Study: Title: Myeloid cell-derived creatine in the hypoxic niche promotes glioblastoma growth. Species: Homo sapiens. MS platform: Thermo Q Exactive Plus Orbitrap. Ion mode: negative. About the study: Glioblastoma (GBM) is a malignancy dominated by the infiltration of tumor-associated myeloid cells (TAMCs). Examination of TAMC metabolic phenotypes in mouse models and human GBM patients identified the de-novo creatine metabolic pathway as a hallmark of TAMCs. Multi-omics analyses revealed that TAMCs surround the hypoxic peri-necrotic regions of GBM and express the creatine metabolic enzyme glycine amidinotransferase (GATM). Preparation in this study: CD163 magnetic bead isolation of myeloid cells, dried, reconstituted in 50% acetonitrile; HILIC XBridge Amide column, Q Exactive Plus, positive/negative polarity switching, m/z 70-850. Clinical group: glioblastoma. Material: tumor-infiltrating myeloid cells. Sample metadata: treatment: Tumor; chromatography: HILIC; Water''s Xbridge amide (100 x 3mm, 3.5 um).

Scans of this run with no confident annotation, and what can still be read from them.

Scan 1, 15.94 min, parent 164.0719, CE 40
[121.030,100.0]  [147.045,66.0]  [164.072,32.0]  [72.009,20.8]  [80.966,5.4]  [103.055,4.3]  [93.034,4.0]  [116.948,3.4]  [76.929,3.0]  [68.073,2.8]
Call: [M-H]- of C9H11NO2; best candidate, uncertain: Phenylalanine, NC(Cc1ccccc1)C(=O)O. (p = 0.54).
Assigned peaks: m/z 72.009 C2H2NO2- loss of C7H8 | m/z 103.055 C8H7- loss of CH3NO2 | m/z 121.030 C7H5O2- loss of C2H5N | m/z 147.045 C9H7O2- loss of NH3 | m/z 164.072 C9H10NO2- precursor
Candidates for C9H11NO2 [M-H]-, with the chance of each: 54% Phenylalanine, NC(Cc1ccccc1)C(=O)O | 46% none of these

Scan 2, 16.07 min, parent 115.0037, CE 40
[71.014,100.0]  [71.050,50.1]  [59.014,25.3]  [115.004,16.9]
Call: [M-H]- of C4H4O4; a weak lead is Fumaric acid, O=C(O)C=CC(=O)O or something close to it. (p = 0.66) The spectrum may be mixed.
Assigned peaks: m/z 59.014 C2H3O2- loss of C2O2 | m/z 71.014 C3H3O2- loss of CO2 | m/z 115.004 C4H3O4- precursor
Candidates for C4H4O4 [M-H]-, with the chance of each: 45% Fumaric acid, O=C(O)C=CC(=O)O | 55% none of these

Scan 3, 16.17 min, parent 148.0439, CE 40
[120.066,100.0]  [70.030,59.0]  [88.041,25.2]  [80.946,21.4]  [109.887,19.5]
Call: Ion formula C5H10NO2S-; adduct and structure open. This scan alone may not settle the call. Some main peaks are unassigned, so the spectrum may be mixed. The spectrum may be mixed.

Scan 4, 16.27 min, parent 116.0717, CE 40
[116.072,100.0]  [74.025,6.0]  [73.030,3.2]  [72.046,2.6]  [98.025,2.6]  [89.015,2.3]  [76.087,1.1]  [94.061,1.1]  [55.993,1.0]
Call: Ion formula C5H10NO2-; adduct and structure open. This scan alone may not settle the call. (p = 0.98).
Assigned peaks: m/z 72.046 C3H6NO- loss of C2H4O | m/z 73.030 C3H5O2- loss of C2H5N | m/z 74.025 C2H4NO2- loss of C3H6 | m/z 116.072 C5H10NO2- precursor

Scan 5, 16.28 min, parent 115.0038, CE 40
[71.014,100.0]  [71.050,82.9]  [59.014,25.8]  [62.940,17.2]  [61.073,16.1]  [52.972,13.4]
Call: Ion formula C4H3O4-; adduct and structure open. This ion alone may not settle the call. The spectrum may be mixed.

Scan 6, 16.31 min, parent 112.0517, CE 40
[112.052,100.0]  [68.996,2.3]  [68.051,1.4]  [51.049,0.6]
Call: C4H6N3O-; most likely C4H7N3O as [M-H]-. No structure assigned.

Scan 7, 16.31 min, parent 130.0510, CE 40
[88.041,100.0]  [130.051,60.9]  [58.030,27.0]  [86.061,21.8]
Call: [M-H]- of C5H9NO3; a weak lead is N-acetylalanine, CC(=O)NC(C)C(=O)O or something close to it. Likely class: Carboxylic acids and derivatives. (p = 0.51) The spectrum may be mixed.
Assigned peaks: m/z 58.030 C2H4NO- loss of C3H4O2 | m/z 86.061 C4H8NO- loss of CO2 | m/z 88.041 C3H6NO2- loss of C2H2O | m/z 130.051 C5H8NO3- precursor
Candidates for C5H9NO3 [M-H]-, with the chance of each: 26% N-acetylalanine, CC(=O)NC(C)C(=O)O | 17% N-Acetyl-beta-alanine, CC(=O)NCCC(=O)O | 57% none of these

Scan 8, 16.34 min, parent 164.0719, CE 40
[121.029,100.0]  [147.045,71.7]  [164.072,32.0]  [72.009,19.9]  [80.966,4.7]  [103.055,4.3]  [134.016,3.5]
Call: [M-H]- of C9H11NO2; best candidate, uncertain: Phenylalanine, NC(Cc1ccccc1)C(=O)O. (p = 0.54).
Assigned peaks: m/z 72.009 C2H2NO2- loss of C7H8 | m/z 103.055 C8H7- loss of CH3NO2 | m/z 121.029 C7H5O2- loss of C2H5N | m/z 147.045 C9H7O2- loss of NH3 | m/z 164.072 C9H10NO2- precursor
Candidates for C9H11NO2 [M-H]-, with the chance of each: 54% Phenylalanine, NC(Cc1ccccc1)C(=O)O | 46% none of these
